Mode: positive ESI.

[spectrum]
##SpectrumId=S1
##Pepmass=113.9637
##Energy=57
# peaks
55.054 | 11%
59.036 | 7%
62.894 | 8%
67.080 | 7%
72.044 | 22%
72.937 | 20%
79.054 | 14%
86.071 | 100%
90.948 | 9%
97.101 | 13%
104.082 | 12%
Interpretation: Likely iron adduct ion: FeC2H4NO+. A better scan would help confirm this. The spectrum may be mixed. Observed at 4.8 min.

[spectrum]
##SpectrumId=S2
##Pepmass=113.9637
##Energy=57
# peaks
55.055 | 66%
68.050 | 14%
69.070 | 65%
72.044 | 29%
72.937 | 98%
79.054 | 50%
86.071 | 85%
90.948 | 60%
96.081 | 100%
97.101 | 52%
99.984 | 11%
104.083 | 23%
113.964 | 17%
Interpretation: Likely iron adduct ion: FeC2H4NO+. A better scan would help confirm this. The spectrum may be mixed. Observed at 4.7 min.

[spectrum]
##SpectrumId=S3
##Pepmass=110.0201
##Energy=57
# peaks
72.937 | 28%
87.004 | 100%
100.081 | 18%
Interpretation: Likely magnesium adduct ion: MgC2H4N3O+. A better scan would help confirm this. Observed at 4.7 min.

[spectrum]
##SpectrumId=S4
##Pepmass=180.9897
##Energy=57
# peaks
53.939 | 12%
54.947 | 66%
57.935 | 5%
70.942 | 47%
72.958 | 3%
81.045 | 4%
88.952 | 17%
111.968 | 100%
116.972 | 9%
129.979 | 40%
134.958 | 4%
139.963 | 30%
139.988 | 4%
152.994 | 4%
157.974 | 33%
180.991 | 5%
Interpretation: Reads as inorganic or metal-containing ion. Observed at 4.7 min.

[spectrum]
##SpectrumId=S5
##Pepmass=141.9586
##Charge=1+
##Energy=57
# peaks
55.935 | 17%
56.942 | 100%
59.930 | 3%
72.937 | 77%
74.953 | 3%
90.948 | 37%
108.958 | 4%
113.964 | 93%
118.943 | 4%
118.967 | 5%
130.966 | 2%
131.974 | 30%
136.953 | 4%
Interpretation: Reads as inorganic or metal-containing ion. Observed at 4.8 min.

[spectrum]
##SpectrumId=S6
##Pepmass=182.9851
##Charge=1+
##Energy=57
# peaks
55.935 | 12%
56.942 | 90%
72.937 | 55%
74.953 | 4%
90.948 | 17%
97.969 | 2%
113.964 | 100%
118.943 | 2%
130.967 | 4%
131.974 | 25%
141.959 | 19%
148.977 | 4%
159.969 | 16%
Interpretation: Reads as inorganic or metal-containing ion. Observed at 4.8 min.

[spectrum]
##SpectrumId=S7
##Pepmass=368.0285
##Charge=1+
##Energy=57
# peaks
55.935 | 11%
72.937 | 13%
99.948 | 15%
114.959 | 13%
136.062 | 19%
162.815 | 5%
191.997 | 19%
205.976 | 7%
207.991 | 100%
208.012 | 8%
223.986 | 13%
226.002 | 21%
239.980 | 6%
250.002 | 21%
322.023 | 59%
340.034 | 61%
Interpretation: Mass differences fit CO to 340.034, CH2O2 to 322.023, C6H8O6 to 191.997. Small ions: 136.062 C5H6N5+. Possible markers: 136.062 (protonated adenine). Observed at 4.8 min.

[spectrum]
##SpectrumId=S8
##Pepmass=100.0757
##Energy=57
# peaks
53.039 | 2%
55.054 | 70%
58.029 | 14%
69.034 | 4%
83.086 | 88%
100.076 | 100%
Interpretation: Ion formula C5H10NO+; adduct and structure open. The spectrum may be mixed. Observed at 4.8 min.

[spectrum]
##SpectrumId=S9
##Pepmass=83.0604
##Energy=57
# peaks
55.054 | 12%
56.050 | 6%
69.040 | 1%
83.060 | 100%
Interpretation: Likely formula C4H6N2 ([M+H]+, ion C4H7N2+). Observed at 4.7 min.

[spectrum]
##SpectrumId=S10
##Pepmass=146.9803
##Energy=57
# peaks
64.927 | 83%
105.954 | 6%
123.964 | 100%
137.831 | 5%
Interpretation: Reads as inorganic or metal-containing ion. Observed at 4.8 min.

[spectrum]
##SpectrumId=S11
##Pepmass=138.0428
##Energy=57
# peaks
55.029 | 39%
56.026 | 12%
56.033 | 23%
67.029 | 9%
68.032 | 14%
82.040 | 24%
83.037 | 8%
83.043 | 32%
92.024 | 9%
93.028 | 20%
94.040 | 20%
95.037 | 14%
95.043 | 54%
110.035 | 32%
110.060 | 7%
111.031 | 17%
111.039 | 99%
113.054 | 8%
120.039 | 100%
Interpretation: Small ions: 110.035 C4H4N3O+, 94.040 C4H4N3+, 92.024 C4H2N3+, 82.040 C3H4N3+, 67.029 C3H3N2+, 55.029 C2H3N2+. The spectrum may be mixed. Observed at 4.8 min.

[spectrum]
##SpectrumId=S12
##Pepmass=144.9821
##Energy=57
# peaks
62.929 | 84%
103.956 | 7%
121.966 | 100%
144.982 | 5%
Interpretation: Reads as inorganic or metal-containing ion. Observed at 4.8 min.

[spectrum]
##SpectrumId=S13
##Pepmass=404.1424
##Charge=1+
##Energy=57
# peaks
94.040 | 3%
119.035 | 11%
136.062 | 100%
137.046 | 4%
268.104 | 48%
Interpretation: Formula candidates: C15H18N9O5+ 0.80. The first would be C15H17N9O5 as [M+H]+. Under C15H18N9O5+: main product ions: 268.104 C10H14N5O4+, 136.062 C5H6N5+, 119.035 C5H3N4+. Observed at 4.8 min.

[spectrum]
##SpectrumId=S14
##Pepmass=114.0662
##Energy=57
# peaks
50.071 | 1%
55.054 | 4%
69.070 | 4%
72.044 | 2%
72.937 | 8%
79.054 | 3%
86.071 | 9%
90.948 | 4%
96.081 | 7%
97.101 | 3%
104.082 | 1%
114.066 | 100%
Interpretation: Likely formula C4H7N3O ([M+H]+, ion C4H8N3O+). Observed at 4.8 min.

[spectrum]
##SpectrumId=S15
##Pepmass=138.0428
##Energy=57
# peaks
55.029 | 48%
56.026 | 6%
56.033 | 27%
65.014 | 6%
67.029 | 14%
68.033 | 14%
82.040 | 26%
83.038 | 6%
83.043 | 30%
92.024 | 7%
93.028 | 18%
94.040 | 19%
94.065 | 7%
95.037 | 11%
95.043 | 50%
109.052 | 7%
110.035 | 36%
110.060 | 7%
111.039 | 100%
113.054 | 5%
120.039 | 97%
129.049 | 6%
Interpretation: Small ions: 110.035 C4H4N3O+, 92.024 C4H2N3+, 82.040 C3H4N3+, 67.029 C3H3N2+, 55.029 C2H3N2+. The spectrum may be mixed. Observed at 4.8 min.

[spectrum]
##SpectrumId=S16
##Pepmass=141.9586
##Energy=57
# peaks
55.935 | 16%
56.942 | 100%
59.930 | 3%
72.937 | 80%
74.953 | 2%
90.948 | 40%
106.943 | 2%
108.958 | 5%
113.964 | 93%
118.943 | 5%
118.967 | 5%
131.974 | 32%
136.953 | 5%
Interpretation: Reads as inorganic or metal-containing ion. Observed at 4.7 min.

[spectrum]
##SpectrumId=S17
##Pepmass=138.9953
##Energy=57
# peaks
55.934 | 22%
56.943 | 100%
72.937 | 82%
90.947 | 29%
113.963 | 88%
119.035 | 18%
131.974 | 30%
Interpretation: Reads as inorganic or metal-containing ion. Observed at 4.8 min.

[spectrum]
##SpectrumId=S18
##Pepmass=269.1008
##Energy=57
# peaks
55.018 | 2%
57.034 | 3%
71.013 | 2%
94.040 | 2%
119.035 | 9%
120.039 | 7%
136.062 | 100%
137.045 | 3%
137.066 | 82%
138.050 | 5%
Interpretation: Small ions: 136.062 C5H6N5+, 119.035 C5H3N4+. Possible markers: 136.062 (protonated adenine). The spectrum may be mixed. Observed at 4.8 min.

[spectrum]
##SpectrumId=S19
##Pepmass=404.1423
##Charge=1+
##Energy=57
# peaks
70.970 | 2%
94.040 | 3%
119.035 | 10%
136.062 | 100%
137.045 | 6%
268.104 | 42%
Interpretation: Formula candidates: C15H18N9O5+ 0.73. The first would be C15H17N9O5 as [M+H]+. Under C15H18N9O5+: assigned ions: 268.104 C10H14N5O4+, 136.062 C5H6N5+, 119.035 C5H3N4+. Observed at 4.7 min.

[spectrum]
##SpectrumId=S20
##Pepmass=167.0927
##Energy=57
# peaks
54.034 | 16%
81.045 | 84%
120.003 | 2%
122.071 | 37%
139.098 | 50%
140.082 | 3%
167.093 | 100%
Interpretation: Tentatively 4-amino-5-formamidomethyl-2-methylpyrimidine, Cc1ncc(CNC=O)c(N)n1 (C7H10N4O, [M+H]+). Observed at 4.8 min.
Candidates for C7H10N4O [M+H]+, with the chance of each: 4-amino-5-formamidomethyl-2-methylpyrimidine, Cc1ncc(CNC=O)c(N)n1, p=63%; something else, p=37%
Assigned peaks: m/z 54.034 C3H4N+; m/z 81.045 C4H5N2+ (loss of C3H6N2O); m/z 122.071 C6H8N3+ (loss of CH3NO); m/z 139.098 C6H11N4+ (loss of CO); m/z 167.093 C7H11N4O+ (precursor)

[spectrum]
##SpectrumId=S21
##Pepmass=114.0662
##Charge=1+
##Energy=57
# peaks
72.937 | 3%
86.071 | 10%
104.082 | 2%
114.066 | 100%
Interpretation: Likely formula C4H7N3O ([M+H]+, ion C4H8N3O+). Observed at 4.8 min.
Candidates for C4H7N3O [M+H]+, with the chance of each: Creatinine, CN1CC(=O)NC1=N, p=11%; something else, p=89%
Assigned peaks: m/z 86.071 C3H8N3+ (loss of CO); m/z 114.066 C4H8N3O+ (precursor)

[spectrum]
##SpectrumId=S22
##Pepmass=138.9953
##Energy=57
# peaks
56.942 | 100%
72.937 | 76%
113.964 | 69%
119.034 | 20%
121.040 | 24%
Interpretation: Reads as inorganic or metal-containing ion. Observed at 4.7 min.

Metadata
Organism: Homo sapiens; Rickettsia parkeri
Mass spectrometer: Thermo Q Exactive HF hybrid Orbitrap
Run details: material: A549 cells; strain: A549; time: 4 days; treatment: Rickettsia parkeri infection; genotype: Rickettsia parkeri & human
Dataset: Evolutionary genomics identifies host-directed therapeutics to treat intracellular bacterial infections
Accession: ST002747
